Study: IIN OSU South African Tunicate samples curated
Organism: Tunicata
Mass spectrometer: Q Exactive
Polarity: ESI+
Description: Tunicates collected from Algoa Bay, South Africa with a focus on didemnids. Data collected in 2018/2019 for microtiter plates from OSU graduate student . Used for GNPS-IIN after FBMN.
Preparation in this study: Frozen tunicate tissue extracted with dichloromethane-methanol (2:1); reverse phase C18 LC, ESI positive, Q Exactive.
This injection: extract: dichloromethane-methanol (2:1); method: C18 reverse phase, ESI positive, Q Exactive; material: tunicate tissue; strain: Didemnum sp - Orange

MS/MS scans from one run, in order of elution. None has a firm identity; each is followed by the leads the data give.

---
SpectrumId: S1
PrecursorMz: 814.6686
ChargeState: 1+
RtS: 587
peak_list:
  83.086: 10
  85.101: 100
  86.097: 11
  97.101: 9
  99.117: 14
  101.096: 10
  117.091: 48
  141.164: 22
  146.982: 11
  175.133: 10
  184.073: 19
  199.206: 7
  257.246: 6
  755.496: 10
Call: By mass alone: 141.164 C10H21+, 117.091 C6H13O2+, 101.096 C6H13O+, 99.117 C7H15+, 97.101 C7H13+, 86.097 C5H12N+, 85.101 C6H13+, 83.086 C6H11+. No formula scored well. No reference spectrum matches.

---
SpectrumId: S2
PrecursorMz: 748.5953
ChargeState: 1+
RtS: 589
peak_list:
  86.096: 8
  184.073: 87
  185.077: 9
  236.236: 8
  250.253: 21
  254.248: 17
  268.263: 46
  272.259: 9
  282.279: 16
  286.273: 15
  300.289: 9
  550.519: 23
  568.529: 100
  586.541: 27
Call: Neutral losses: C6H10O5 to 586.541, C6H12O6 to 568.529. By mass alone: 86.096 C5H12N+. No formula scored well. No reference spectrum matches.

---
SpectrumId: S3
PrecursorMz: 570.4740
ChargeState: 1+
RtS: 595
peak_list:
  81.070: 15  # C6H9+
  85.101: 14  # C6H13+
  95.085: 17  # C7H11+
  109.101: 16  # C8H13+
  123.117: 9  # C9H15+
  125.096: 28  # C8H13O+
  135.116: 10  # C10H15+
  155.107: 28  # C9H15O2+
  205.195: 10  # C15H25+
  223.205: 12  # C15H27O+
  251.201: 26  # C16H27O2+
  285.242: 55  # C17H33O3+
  325.237: 15  # C19H33O4+
  535.435: 100  # C33H59O5+ loss of H2O + NH3
Call: Tentative composition C33H64NO6+. The call may need more than this one scan. Estimated probability 0.66.

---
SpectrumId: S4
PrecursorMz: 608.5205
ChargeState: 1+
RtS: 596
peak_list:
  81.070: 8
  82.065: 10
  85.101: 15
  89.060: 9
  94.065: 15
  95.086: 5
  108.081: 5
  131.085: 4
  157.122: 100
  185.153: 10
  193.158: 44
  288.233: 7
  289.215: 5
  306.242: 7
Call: By mass alone: 157.122 C9H17O2+, 94.065 C6H8N+, 89.060 C4H9O2+, 85.101 C6H13+, 82.065 C5H8N+, 81.070 C6H9+. No formula scored well. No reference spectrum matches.

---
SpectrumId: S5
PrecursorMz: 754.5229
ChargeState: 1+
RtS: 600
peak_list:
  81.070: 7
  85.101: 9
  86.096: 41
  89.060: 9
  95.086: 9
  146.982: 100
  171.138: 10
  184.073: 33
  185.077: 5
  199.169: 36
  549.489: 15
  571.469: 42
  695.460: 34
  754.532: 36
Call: By mass alone: 171.138 C10H19O2+, 95.086 C7H11+, 89.060 C4H9O2+, 86.096 C5H12N+, 85.101 C6H13+, 81.070 C6H9+. No formula scored well. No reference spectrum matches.

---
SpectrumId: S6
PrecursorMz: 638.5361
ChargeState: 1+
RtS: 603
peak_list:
  137.060: 6  # C8H9O2+
  248.201: 3
  276.196: 15  # C17H26NO2+
  277.179: 3
  330.336: 5  # C20H44NO2+
  350.232: 100  # C20H32NO4+
  382.258: 3
  588.498: 36  # C37H66NO4+ loss of CH6O2
  606.510: 16  # C37H68NO5+ loss of CH4O
  620.518: 2
Call: Tentative composition C38H72NO6+. Estimated probability 0.83.

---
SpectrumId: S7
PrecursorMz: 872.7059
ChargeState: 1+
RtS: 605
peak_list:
  83.086: 6  # C6H11+
  85.101: 100  # C6H13+
  87.044: 7  # C4H7O2+
  89.060: 6
  97.101: 6  # C7H13+
  99.117: 17  # C7H15+
  101.096: 9  # C6H13O+
  117.091: 54  # C6H13O2+
  141.164: 21  # C10H21+
  175.133: 5  # C9H19O3+
  199.205: 8  # C13H27O+
  233.175: 5  # C12H25O4+
  309.280: 4  # C20H37O2+
  664.319: 5
Call: Tentative composition C46H98NO13+. Estimated probability 0.58.
Ranked candidates for C46H94O13 [M+NH4]+: CCCCCCCCCCCCCOCC(C)OCC(C)OCC(C)OCC(C)OCC(C)OCC(C)OCC(C)OCC(C)OCC(C)OCCOCCOCCO (in silico), p=15%; none of these, p=85%

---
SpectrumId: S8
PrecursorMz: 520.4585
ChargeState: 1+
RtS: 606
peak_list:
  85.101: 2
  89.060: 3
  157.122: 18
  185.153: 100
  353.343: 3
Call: By mass alone: 157.122 C9H17O2+. Formula candidates: C29H62NO6+ (84% of fragment height). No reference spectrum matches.

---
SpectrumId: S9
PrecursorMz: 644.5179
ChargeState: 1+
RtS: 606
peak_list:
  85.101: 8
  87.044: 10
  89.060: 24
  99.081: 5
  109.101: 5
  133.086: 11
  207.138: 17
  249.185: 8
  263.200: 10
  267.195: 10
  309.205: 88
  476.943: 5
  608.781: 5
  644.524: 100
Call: By mass alone: 109.101 C8H13+, 99.081 C6H11O+, 89.060 C4H9O2+, 87.044 C4H7O2+, 85.101 C6H13+. Often a marker: 89.060 (polyethylene glycol unit); isomers are possible. No formula scored well. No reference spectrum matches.

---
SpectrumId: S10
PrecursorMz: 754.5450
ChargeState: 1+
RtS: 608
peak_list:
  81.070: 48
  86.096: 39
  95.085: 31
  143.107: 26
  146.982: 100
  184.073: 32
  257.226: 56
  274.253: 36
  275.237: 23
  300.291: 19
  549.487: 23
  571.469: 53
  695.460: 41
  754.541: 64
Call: By mass alone: 143.107 C8H15O2+, 95.085 C7H11+, 86.096 C5H12N+, 81.070 C6H9+. No formula scored well. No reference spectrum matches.

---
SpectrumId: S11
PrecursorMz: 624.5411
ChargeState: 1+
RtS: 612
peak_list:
  83.085: 4
  85.101: 14  # C6H13+
  87.044: 4
  89.060: 100
  97.101: 4  # C7H13+
  99.117: 4
  111.117: 5  # C8H15+
  117.091: 5  # C6H13O2+
  133.086: 60
  177.112: 17
  327.201: 10  # C14H31O8+
  369.372: 5
  561.450: 5
  607.512: 11  # C34H71O8+ loss of NH3
Call: Tentative composition C34H74NO8+. Estimated probability 0.68.
Ranked candidates for C34H70O8 [M+NH4]+: CCCCCCCCCCOCCOCCOCCOCCOCCOCCOCCOCCCCCCCCCC, p=30%; CC(C)CCCC(C)CCCC(C)CCCC(C)CCOCCOCCOCCOCCOCCOCCOCCO, p=6%; CCCCCCCCCCCCCCCCCCCCOCCOCCOCCOCCOCCOCCOCCO (in silico), p=6%; none of these, p=58%

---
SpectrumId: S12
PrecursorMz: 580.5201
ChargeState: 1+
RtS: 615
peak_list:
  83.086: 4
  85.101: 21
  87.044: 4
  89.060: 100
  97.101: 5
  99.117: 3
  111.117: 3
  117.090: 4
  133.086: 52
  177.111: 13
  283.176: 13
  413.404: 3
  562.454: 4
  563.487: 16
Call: By mass alone: 97.101 C7H13+, 89.060 C4H9O2+, 85.101 C6H13+. Often a marker: 89.060 (polyethylene glycol unit); isomers are possible. No formula scored well. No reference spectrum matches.

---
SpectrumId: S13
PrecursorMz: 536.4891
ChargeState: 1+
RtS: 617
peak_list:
  83.085: 3
  85.101: 19  # C6H13+
  89.060: 100
  97.101: 7  # C7H13+
  99.116: 3
  107.070: 3
  111.117: 3
  133.086: 52
  151.096: 5  # C6H15O4+
  177.112: 9
  195.122: 3
  239.148: 23  # C10H23O6+
  369.372: 4
  519.461: 25  # C30H63O6+ loss of NH3
Call: C30H66NO6+; most likely C30H62O6 as [M+NH4]+. No structure assigned. Estimated probability 0.77.
Ranked candidates for C30H62O6 [M+NH4]+: CCCCCCCCCCOCCOCCOCCOCCOCCOCCCCCCCCCC, p=25%; CCCCCCCCCCCCCCCCCCCCOCCOCCOCCOCCOCCO (in silico), p=10%; none of these, p=65%

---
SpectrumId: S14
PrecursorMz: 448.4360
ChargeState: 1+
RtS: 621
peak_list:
  85.101: 21  # C6H13+
  89.060: 100
  97.101: 6  # C7H13+
  99.116: 4
  107.070: 6  # C4H11O3+
  133.086: 26
  149.023: 6
  151.096: 68  # C6H15O4+
  167.100: 4
  431.411: 12  # C26H55O4+ loss of NH3
Call: C26H58NO4+; most likely C26H54O4 as [M+NH4]+. No structure assigned. Class: Organooxygen compounds. Estimated probability 0.89.
Ranked candidates for C26H54O4 [M+NH4]+: 2-[2-(2-icosoxyethoxy)ethoxy]ethanol, CCCCCCCCCCCCCCCCCCCCOCCOCCOCCO, p=30%; 1-[2-[2-(2-decoxyethoxy)ethoxy]ethoxy]decane, CCCCCCCCCCOCCOCCOCCOCCCCCCCCCC, p=30%; CC(C)CCCC(C)CCCC(C)CCCC(C)CCOCCOCCOCCO, p=5%; CC(C)CCCC(C)CCOCCOCCOCCOCCC(C)CCCC(C)C, p=4%; none of these, p=31%

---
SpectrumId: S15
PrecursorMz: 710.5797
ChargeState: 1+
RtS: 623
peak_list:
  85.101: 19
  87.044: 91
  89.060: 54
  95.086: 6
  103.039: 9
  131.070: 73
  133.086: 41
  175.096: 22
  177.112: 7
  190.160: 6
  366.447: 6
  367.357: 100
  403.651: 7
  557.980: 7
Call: By mass alone: 131.070 C6H11O3+, 103.039 C4H7O3+, 95.086 C7H11+, 89.060 C4H9O2+, 87.044 C4H7O2+, 85.101 C6H13+. Often a marker: 89.060 (polyethylene glycol unit); isomers are possible. Formula candidates: C38H80NO10+ (86% of fragment height). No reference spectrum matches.

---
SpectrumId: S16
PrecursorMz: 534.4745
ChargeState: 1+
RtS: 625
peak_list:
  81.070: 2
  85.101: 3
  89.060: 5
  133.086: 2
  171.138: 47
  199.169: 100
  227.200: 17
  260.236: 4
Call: Formula candidates: C30H64NO6+ (94% of fragment height). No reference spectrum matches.

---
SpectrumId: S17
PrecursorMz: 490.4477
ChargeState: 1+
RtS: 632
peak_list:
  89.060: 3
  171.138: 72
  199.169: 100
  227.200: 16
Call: Formula candidates: C28H60NO5+ (88% of fragment height). Under C28H60NO5+: fragment formulas: 227.200 C14H27O2+, 199.169 C12H23O2+, 171.138 C10H19O2+. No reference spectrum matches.

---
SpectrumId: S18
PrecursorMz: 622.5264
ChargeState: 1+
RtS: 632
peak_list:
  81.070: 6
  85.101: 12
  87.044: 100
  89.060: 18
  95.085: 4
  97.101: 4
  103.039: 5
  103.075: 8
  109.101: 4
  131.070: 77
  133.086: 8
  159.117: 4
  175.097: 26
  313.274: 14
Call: Formula candidates: C34H72NO8+ (88% of fragment height). If right, neutral C34H68O8, [M+NH4]+. Under C34H72NO8+: main product ions: 313.274 C19H37O3+, 175.097 C8H15O4+, 131.070 C6H11O3+, 103.075 C5H11O2+, 103.039 C4H7O3+, 97.101 C7H13+, 87.044 C4H7O2+, 85.101 C6H13+, 81.070 C6H9+. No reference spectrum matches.

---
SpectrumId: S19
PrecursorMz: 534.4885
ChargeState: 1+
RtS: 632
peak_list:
  81.070: 14  # C6H9+
  82.065: 8  # C5H8N+
  95.085: 15  # C7H11+
  109.101: 10  # C8H13+
  117.070: 7  # C9H9+
  131.085: 7  # C10H11+
  145.101: 7  # C11H13+
  159.117: 8  # C12H15+
  243.211: 16  # C18H27+
  256.263: 24  # C16H34NO+
  260.237: 100  # C18H30N+
  278.248: 17  # C18H32NO+
  352.322: 9  # C22H42NO2+ loss of C12H22O
  516.477: 14  # C34H62NO2+ loss of H2O
Call: Tentatively the lipid Cer 34:3;O2 (C34H63NO3, [M+H]+). Estimated probability 0.63.

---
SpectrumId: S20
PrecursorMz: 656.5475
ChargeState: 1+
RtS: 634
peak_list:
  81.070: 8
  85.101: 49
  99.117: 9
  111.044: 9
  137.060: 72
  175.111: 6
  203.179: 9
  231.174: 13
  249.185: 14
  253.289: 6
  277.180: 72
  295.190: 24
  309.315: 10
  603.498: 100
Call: Formula candidates: C38H74NO7+ (100% of fragment height). If right, neutral C38H73NO7, [M+H]+. Under C38H74NO7+: fragments: 603.498 C38H67O5+, 309.315 C21H41O+, 295.190 C17H27O4+, 277.180 C17H25O3+, 253.289 C18H37+, 249.185 C16H25O2+, 231.174 C16H23O+, 203.179 C15H23+, 175.111 C12H15O+, 137.060 C8H9O2+, 111.044 C6H7O2+, 99.117 C7H15+, 85.101 C6H13+, 81.070 C6H9+. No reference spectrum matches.

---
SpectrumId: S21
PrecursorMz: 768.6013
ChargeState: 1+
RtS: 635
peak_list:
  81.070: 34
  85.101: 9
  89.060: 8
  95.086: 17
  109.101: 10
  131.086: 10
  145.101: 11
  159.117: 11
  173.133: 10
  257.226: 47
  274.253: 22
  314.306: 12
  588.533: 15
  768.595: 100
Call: By mass alone: 173.133 C13H17+, 159.117 C12H15+, 145.101 C11H13+, 131.086 C10H11+, 109.101 C8H13+, 95.086 C7H11+, 89.060 C4H9O2+, 85.101 C6H13+, 81.070 C6H9+. Often a marker: 89.060 (polyethylene glycol unit); isomers are possible. No formula scored well. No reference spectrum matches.

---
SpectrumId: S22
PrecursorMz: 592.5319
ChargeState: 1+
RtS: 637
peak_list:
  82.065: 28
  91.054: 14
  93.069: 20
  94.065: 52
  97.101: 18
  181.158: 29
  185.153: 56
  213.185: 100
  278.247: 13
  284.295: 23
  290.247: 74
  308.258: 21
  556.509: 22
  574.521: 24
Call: Neutral losses: H2O to 574.521, 2 H2O to 556.509. Formula candidates: C37H70NO4+ (100% of fragment height). Under C37H70NO4+: fragments: 574.521 C37H68NO3+, 556.509 C37H66NO2+, 308.258 C19H34NO2+, 290.247 C19H32NO+, 284.295 C18H38NO+, 278.247 C18H32NO+, 213.185 C13H25O2+, 185.153 C11H21O2+, 181.158 C12H21O+, 97.101 C7H13+, 94.065 C6H8N+, 93.069 C7H9+, 91.054 C7H7+, 82.065 C5H8N+. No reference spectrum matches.

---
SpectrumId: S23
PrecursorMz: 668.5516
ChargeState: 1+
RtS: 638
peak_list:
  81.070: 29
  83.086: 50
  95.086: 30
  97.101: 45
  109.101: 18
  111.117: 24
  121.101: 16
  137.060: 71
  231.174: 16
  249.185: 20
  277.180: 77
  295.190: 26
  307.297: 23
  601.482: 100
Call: By mass alone: 121.101 C9H13+, 111.117 C8H15+, 109.101 C8H13+, 97.101 C7H13+, 95.086 C7H11+, 83.086 C6H11+, 81.070 C6H9+. No formula scored well. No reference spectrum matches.

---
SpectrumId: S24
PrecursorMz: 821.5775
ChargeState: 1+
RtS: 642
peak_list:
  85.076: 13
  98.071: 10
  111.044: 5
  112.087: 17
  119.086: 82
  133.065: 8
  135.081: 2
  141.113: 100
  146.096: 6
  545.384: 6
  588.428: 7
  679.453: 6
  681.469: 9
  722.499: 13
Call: By mass alone: 146.096 C10H12N+, 141.113 C6H13N4+, 119.086 C9H11+, 112.087 C5H10N3+, 111.044 C6H7O2+, 98.071 C4H8N3+, 85.076 C4H9N2+. No formula scored well. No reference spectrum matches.

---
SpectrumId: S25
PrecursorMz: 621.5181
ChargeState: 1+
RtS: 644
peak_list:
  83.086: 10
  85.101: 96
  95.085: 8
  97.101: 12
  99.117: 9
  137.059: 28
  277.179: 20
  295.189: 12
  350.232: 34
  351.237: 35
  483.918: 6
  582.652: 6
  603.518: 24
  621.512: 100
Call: By mass alone: 99.117 C7H15+, 97.101 C7H13+, 95.085 C7H11+, 85.101 C6H13+, 83.086 C6H11+. No formula scored well. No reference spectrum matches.

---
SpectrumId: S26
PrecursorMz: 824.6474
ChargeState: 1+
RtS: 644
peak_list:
  85.101: 3
  95.086: 3
  199.169: 19  # C12H23O2+
  227.201: 100  # C14H27O2+
  255.232: 98  # C16H31O2+
  283.263: 17  # C18H35O2+
  824.645: 6  # C44H90NO12+ precursor
Call: Tentative composition C44H90NO12+. Estimated probability 0.66.
Ranked candidates for C44H86O12 [M+NH4]+: CCCCCCCCCCCCCC(=O)OCCOCCOCCOCCOCCOCCOCCOCCOCCOC(=O)CCCCCCCCCCC (in silico), p=22%; none of these, p=78%

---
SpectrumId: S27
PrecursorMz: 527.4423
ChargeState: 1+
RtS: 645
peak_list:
  81.070: 3
  95.085: 3
  102.055: 7  # C4H8NO2+
  120.066: 25  # C4H10NO3+
  146.044: 5  # C5H8NO4+
  252.268: 28  # C17H34N+
  254.284: 4  # C17H36N+
  270.279: 6  # C17H36NO+
  305.772: 3
  351.137: 3
  354.301: 58  # C21H40NO3+ loss of C9H19NO2
  362.039: 3
  371.327: 100  # C21H43N2O3+ loss of C9H16O2
  415.317: 8  # C22H43N2O5+ loss of C8H16
Call: Tentative composition C30H59N2O5+. Estimated probability 0.86.

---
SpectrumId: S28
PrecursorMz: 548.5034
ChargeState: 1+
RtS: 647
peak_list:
  81.070: 84  # C6H9+
  95.086: 60  # C7H11+
  109.101: 32  # C8H13+
  131.086: 24  # C10H11+
  145.101: 29  # C11H13+
  157.123: 32  # C9H17O2+
  159.117: 34  # C12H15+
  227.201: 30  # C14H27O2+
  256.264: 62  # C16H34NO+
  257.227: 52  # C19H29+
  260.238: 100  # C18H30N+
  274.253: 88  # C19H32N+
  292.264: 26  # C19H34NO+
  530.493: 33  # C35H64NO2+ loss of H2O
Call: Tentatively the lipid Cer 35:3;O2 (C35H65NO3, [M+H]+). Estimated probability 0.82.

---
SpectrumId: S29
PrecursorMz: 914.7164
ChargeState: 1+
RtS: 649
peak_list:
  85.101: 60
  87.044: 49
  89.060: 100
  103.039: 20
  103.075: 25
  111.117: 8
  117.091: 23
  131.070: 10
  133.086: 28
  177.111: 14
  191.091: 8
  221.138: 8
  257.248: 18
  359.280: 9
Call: By mass alone: 131.070 C6H11O3+, 117.091 C6H13O2+, 111.117 C8H15+, 103.075 C5H11O2+, 103.039 C4H7O3+, 89.060 C4H9O2+, 87.044 C4H7O2+, 85.101 C6H13+. Often a marker: 89.060 (polyethylene glycol unit); isomers are possible. No formula scored well. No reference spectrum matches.
